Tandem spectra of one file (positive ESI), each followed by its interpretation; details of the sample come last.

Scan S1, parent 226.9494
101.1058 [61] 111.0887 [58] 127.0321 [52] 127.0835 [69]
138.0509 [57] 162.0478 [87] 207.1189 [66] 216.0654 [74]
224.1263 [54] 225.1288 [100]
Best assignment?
Not annotated. RT 407 s. Energy setting: 16.

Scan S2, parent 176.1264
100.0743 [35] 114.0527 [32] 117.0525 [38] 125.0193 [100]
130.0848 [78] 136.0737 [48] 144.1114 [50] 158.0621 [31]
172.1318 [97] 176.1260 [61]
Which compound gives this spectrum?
Tentative composition C8H18NO3+. Some main peaks are unassigned, so the spectrum may be mixed. RT 414 s. Energy setting: 12.

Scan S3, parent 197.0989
100.0744 [100](C5H10NO+) 115.0845 [5] 116.0693 [28](C5H10NO2+) 126.0899 [9]
135.0421 [10] 145.0468 [9] 158.1264 [16] 159.0459 [7]
172.1062 [6] 194.1151 [9]
Which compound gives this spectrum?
[M+Na]+ of C6H14N4O2; best candidate, uncertain: Arginine, NC(N)=NCCCC(N)C(=O)O. Likely class: Carboxylic acids and derivatives. This ion alone may not settle the call. RT 428 s. Energy setting: 13.3.

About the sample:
Sample origin: Homo sapiens
Instrument: Agilent 6550 QTOF
Material: follicular fluid
Method: HILIC positive mode
Run details: fertility status: Control; sample source: Follicular fluid
Data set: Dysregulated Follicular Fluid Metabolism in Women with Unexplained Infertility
